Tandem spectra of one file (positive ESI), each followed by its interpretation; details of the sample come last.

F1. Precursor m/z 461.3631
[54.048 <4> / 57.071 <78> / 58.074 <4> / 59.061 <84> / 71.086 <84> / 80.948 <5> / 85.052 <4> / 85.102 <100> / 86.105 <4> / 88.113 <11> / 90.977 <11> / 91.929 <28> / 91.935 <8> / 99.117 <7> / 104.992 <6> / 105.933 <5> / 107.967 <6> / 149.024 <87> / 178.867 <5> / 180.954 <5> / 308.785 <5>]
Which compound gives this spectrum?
Tentatively 2-O-(8-methylnonyl) 1-O-undecyl benzene-1,2-dicarboxylate, CCCCCCCCCCCOC(=O)c1ccccc1C(=O)OCCCCCCCC(C)C or a related isomer (C29H48O4, [M+H]+). A better scan would help confirm this. Estimated probability 0.51. tR 1045 s.
Peak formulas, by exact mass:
  57.071 = C4H9+
  71.086 = C5H11+
  85.102 = C6H13+
  99.117 = C7H15+
  149.024 = C8H5O3+

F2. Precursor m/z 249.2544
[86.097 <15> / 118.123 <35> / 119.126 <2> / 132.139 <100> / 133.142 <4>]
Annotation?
Small ions: 132.139 C7H18NO+, 118.123 C6H16NO+. tR 1047 s.

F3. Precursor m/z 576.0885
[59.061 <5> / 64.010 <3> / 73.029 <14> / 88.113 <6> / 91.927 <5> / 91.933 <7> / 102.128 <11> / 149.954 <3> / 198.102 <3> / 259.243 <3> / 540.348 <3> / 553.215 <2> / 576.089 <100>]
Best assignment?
Small ions: 102.128 C6H16N+, 88.113 C5H14N+, 73.029 C3H5O2+, 59.061 C2H7N2+. tR 1065 s.

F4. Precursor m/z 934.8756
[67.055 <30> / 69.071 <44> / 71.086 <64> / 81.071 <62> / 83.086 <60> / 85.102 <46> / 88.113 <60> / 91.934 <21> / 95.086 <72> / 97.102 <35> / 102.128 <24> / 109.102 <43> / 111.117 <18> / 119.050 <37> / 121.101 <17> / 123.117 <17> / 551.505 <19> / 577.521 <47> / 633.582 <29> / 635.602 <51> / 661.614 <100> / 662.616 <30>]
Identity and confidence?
Tentative composition C59H116NO6+. Class: Glycerolipids. Estimated probability 0.89. tR 1052 s.
Peak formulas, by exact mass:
  67.055 = C5H7+
  69.071 = C5H9+
  71.086 = C5H11+
  81.071 = C6H9+
  83.086 = C6H11+
  85.102 = C6H13+
  95.086 = C7H11+
  97.102 = C7H13+
  109.102 = C8H13+
  111.117 = C8H15+
  119.050 = C8H7O+
  121.101 = C9H13+
  123.117 = C9H15+
  551.505 = C35H67O4+
  577.521 = C37H69O4+
  633.582 = C41H77O4+
  635.602 = C41H79O4+
  661.614 = C43H81O4+

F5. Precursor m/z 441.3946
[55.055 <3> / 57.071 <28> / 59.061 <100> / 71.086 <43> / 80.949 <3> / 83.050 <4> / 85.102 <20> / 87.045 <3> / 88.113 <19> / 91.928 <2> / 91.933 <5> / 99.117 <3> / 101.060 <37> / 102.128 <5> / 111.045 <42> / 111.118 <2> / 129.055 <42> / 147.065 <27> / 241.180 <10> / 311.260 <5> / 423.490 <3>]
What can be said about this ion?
C27H53O4+; most likely C27H52O4 as [M+H]+. No structure assigned. Class: Fatty Acyls. Estimated probability 0.90. tR 1045 s.
Peak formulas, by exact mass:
  57.071 = C4H9+
  71.086 = C5H11+
  85.102 = C6H13+
  101.060 = C5H9O2+
  111.045 = C6H7O2+
  129.055 = C6H9O3+
  147.065 = C6H11O4+
  241.180 = C14H25O3+
  311.260 = C19H35O3+ (loss of C8H18O)
Possible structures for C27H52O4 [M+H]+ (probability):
  CCCCCCCCCCCCCOC(=O)CCCCC(=O)OCCCCCCCC (in silico): 14%
  not listed: 86%

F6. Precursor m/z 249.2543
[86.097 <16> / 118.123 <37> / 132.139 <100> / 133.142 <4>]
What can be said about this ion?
Small ions: 132.139 C7H18NO+, 118.123 C6H16NO+. tR 1085 s.

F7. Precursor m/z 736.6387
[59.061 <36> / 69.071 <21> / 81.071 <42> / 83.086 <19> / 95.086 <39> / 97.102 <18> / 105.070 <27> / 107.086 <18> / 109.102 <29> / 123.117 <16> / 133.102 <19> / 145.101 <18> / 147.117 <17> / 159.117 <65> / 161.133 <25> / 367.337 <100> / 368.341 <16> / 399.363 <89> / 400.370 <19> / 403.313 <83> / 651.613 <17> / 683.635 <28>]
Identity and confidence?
Small ions: 109.102 C8H13+, 107.086 C8H11+, 105.070 C8H9+, 97.102 C7H13+, 95.086 C7H11+, 83.086 C6H11+, 81.071 C6H9+, 69.071 C5H9+, 59.061 C2H7N2+. tR 1040 s.

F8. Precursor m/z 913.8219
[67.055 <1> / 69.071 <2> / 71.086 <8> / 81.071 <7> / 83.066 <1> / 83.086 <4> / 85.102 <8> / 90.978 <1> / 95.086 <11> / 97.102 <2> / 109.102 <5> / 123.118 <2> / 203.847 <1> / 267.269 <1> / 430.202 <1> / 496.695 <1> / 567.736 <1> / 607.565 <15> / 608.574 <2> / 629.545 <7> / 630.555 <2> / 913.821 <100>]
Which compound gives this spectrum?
Tentative composition C57H110NaO6+. tR 1054 s.
Peak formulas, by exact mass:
  67.055 = C5H7+
  69.071 = C5H9+
  71.086 = C5H11+
  81.071 = C6H9+
  83.086 = C6H11+
  85.102 = C6H13+
  95.086 = C7H11+
  97.102 = C7H13+
  109.102 = C8H13+
  123.118 = C9H15+
  267.269 = C18H35O+
  913.821 = C57H110NaO6+ precursor

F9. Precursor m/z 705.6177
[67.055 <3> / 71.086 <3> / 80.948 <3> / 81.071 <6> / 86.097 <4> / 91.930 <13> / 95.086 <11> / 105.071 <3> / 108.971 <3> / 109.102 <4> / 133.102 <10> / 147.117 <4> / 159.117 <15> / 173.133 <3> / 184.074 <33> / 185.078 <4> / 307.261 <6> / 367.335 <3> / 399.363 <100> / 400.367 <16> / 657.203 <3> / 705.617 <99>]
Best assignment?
Small ions: 95.086 C7H11+, 81.071 C6H9+. tR 1042 s.

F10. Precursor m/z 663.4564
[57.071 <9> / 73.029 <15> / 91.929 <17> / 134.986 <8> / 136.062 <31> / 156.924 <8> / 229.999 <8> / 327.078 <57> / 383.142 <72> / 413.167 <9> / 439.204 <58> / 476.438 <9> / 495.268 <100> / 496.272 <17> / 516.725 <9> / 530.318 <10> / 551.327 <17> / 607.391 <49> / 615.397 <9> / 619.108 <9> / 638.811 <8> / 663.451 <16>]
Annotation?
Likely Tris(2,4-di-tert-butylphenyl)phosphate, CC(C)(C)c1ccc(OP(=O)(Oc2ccc(C(C)(C)C)cc2C(C)(C)C)Oc2ccc(C(C)(C)C)cc2C(C)(C)C)c(C(C)(C)C)c1 or a close isomer (C42H63O4P, [M+H]+). Class: Organic phosphoric acids and derivatives. Estimated probability 0.74. tR 1059 s.
Peak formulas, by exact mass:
  57.071 = C4H9+
  134.986 = C3H4O4P+
  327.078 = C18H16O4P+
  383.142 = C22H24O4P+
  439.204 = C26H32O4P+
  495.268 = C30H40O4P+ (loss of C12H24)
  551.327 = C34H48O4P+ (loss of C8H16)
  607.391 = C38H56O4P+ (loss of C4H8)
  615.397 = C40H56O3P+ (loss of C2H8O)
  663.451 = C42H64O4P+ precursor
Possible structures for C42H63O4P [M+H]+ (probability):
  Tris(2,4-di-tert-butylphenyl)phosphate, CC(C)(C)c1ccc(OP(=O)(Oc2ccc(C(C)(C)C)cc2C(C)(C)C)Oc2ccc(C(C)(C)C)cc2C(C)(C)C)c(C(C)(C)C)c1: 43%
  not listed: 57%

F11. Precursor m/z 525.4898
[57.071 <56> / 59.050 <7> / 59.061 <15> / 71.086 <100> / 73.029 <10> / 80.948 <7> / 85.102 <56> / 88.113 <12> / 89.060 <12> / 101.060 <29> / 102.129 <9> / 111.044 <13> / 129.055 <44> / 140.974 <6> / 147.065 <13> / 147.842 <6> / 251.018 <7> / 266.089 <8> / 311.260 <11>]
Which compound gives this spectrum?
Tentative composition C33H65O4+. Class: Fatty Acyls. A better scan would help confirm this. Estimated probability 0.78. tR 1085 s.
Peak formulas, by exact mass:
  57.071 = C4H9+
  59.050 = C3H7O+
  71.086 = C5H11+
  73.029 = C3H5O2+
  85.102 = C6H13+
  101.060 = C5H9O2+
  111.044 = C6H7O2+
  129.055 = C6H9O3+
  147.065 = C6H11O4+
  311.260 = C19H35O3+

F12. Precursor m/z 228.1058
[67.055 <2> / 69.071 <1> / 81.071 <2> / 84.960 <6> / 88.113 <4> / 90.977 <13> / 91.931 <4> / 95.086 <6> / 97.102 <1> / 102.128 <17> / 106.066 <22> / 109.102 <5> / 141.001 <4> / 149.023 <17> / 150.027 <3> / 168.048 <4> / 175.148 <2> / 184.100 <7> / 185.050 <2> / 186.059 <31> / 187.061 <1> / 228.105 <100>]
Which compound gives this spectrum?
Tentative composition C11H18NO2S+. The call may need more than this one scan. Estimated probability 0.79. tR 1051 s.
Peak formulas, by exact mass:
  67.055 = C5H7+ (loss of C6H11NO2S)
  69.071 = C5H9+ (loss of C6H9NO2S)
  81.071 = C6H9+ (loss of C5H9NO2S)
  88.113 = C5H14N+ (loss of C6H4O2S)
  95.086 = C7H11+ (loss of C4H7NO2S)
  97.102 = C7H13+ (loss of C4H5NO2S)
  106.066 = C7H8N+ (loss of C4H10O2S)
  109.102 = C8H13+ (loss of C3H5NO2S)
  141.001 = C6H5O2S+ (loss of C5H13N)
  168.048 = C8H10NOS+ (loss of C3H8O)
  186.059 = C8H12NO2S+ (loss of C3H6)
  228.105 = C11H18NO2S+ precursor

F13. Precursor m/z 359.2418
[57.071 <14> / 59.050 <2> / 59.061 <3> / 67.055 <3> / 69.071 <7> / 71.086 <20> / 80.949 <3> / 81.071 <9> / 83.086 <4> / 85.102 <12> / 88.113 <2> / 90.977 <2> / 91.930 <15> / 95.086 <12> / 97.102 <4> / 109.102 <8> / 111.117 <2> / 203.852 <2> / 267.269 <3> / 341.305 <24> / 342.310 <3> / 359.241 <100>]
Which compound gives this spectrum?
C17H36NaO6+; most likely C17H36O6 as [M+Na]+. No structure assigned. Class: Organooxygen compounds. This ion alone may not settle the call. Estimated probability 0.88. tR 1049 s.
Peak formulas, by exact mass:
  57.071 = C4H9+
  59.050 = C3H7O+
  67.055 = C5H7+
  69.071 = C5H9+
  71.086 = C5H11+
  81.071 = C6H9+
  83.086 = C6H11+
  85.102 = C6H13+
  95.086 = C7H11+
  97.102 = C7H13+
  109.102 = C8H13+
  111.117 = C8H15+
  359.241 = C17H36NaO6+ precursor

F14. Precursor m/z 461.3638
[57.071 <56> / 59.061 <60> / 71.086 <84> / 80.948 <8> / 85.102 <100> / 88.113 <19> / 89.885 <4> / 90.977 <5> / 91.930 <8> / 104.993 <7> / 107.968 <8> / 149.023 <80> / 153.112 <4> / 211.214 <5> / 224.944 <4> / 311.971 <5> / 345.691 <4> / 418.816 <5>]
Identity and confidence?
Tentatively 2-O-(8-methylnonyl) 1-O-undecyl benzene-1,2-dicarboxylate, CCCCCCCCCCCOC(=O)c1ccccc1C(=O)OCCCCCCCC(C)C or a related isomer (C29H48O4, [M+H]+). A better scan would help confirm this. Estimated probability 0.51. tR 1072 s.
Peak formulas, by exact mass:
  57.071 = C4H9+
  71.086 = C5H11+
  85.102 = C6H13+
  149.023 = C8H5O3+

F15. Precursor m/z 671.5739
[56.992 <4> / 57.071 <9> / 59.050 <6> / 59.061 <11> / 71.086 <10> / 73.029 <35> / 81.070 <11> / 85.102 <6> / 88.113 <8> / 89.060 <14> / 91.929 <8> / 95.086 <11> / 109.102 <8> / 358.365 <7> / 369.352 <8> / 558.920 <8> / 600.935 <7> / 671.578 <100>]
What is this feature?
A weak lead: CE 18:2, C45H76O2, [M+Na]+. A better scan would help confirm this. Estimated probability 0.61. tR 1047 s.
Peak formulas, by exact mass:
  57.071 = C4H9+
  59.050 = C3H7O+
  71.086 = C5H11+
  73.029 = C3H5O2+
  81.070 = C6H9+
  85.102 = C6H13+
  95.086 = C7H11+
  109.102 = C8H13+
  671.578 = C45H76NaO2+ precursor

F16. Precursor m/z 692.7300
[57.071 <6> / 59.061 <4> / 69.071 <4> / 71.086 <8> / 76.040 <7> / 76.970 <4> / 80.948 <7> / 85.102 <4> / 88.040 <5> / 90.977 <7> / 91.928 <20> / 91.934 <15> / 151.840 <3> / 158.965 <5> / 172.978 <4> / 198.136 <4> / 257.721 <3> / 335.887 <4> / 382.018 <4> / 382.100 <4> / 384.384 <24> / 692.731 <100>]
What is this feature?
Small ions: 88.040 C3H6NO2+, 85.102 C6H13+, 76.040 C2H6NO2+, 71.086 C5H11+, 69.071 C5H9+, 59.061 C2H7N2+, 57.071 C4H9+. tR 1067 s.

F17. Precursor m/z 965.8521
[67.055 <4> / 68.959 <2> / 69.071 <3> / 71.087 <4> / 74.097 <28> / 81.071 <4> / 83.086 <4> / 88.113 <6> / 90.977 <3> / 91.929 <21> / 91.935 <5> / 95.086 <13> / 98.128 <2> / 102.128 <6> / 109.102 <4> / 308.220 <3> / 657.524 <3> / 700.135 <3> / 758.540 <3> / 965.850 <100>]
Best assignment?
The ion is C61H114NaO6+. This ion alone may not settle the call. tR 1055 s.

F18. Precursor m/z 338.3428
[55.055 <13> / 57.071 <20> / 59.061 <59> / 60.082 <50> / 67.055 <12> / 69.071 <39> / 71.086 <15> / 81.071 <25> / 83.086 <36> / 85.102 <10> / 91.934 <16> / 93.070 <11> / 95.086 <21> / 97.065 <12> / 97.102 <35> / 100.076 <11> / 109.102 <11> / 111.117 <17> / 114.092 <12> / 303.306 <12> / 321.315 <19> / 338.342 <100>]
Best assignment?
C22H44NO+; most likely C22H43NO as [M+H]+. No structure assigned. Estimated probability 0.80. tR 1057 s.
Peak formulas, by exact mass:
  55.055 = C4H7+
  57.071 = C4H9+
  60.082 = C3H10N+
  67.055 = C5H7+
  69.071 = C5H9+
  71.086 = C5H11+
  81.071 = C6H9+
  83.086 = C6H11+
  85.102 = C6H13+
  93.070 = C7H9+
  95.086 = C7H11+
  97.065 = C6H9O+
  97.102 = C7H13+
  100.076 = C5H10NO+
  109.102 = C8H13+
  111.117 = C8H15+
  114.092 = C6H12NO+
  303.306 = C22H39+ (loss of H2O + NH3)
  321.315 = C22H41O+ (loss of NH3)
  338.342 = C22H44NO+ precursor

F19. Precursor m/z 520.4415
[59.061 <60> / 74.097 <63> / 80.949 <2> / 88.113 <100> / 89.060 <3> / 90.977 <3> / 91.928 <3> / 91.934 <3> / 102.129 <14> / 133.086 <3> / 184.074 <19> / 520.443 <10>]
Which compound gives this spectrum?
Small ions: 102.129 C6H16N+, 88.113 C5H14N+, 74.097 C4H12N+, 59.061 C2H7N2+. tR 1072 s.

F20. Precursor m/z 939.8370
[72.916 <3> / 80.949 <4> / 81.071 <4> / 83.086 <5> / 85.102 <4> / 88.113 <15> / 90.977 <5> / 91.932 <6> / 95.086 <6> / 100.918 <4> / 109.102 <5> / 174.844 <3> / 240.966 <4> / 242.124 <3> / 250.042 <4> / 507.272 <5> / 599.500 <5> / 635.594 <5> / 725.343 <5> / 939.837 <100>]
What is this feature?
A weak lead: HexCer 50:2;O2, C56H107NO8, [M+NH4]+. A better scan would help confirm this. Estimated probability 0.66. tR 1055 s.
Peak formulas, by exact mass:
  81.071 = C6H9+
  83.086 = C6H11+
  85.102 = C6H13+
  88.113 = C5H14N+
  95.086 = C7H11+
  109.102 = C8H13+
  242.124 = C8H20NO7+
  599.500 = C34H67N2O6+
  939.837 = C56H111N2O8+ precursor

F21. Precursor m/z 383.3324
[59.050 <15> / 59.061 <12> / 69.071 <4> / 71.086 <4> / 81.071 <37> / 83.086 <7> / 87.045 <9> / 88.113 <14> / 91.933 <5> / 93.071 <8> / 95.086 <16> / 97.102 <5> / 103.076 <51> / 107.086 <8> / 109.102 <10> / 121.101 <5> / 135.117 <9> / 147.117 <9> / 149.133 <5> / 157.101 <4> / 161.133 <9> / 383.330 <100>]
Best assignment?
Tentative composition C27H43O+. A better scan would help confirm this. Estimated probability 0.90. tR 1049 s.
Peak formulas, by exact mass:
  59.050 = C3H7O+
  69.071 = C5H9+
  71.086 = C5H11+
  81.071 = C6H9+
  83.086 = C6H11+
  93.071 = C7H9+
  95.086 = C7H11+
  97.102 = C7H13+
  107.086 = C8H11+
  109.102 = C8H13+
  121.101 = C9H13+
  135.117 = C10H15+
  147.117 = C11H15+
  149.133 = C11H17+
  157.101 = C12H13+
  161.133 = C12H17+
  383.330 = C27H43O+ precursor

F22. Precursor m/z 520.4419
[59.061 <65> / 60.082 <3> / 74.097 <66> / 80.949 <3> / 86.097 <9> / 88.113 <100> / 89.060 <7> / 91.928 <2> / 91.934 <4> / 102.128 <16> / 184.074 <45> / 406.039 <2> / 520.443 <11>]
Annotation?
Small ions: 102.128 C6H16N+, 89.060 C4H9O2+, 88.113 C5H14N+, 86.097 C5H12N+, 74.097 C4H12N+, 59.061 C2H7N2+. tR 1049 s.

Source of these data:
Species: Homo sapiens
Instrument: Q-Exactive
Preparation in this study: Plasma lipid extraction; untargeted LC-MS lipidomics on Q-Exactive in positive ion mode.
Clinical group: normal control
Method: positive mode LC-MS, Q-Exactive
Material: plasma
Data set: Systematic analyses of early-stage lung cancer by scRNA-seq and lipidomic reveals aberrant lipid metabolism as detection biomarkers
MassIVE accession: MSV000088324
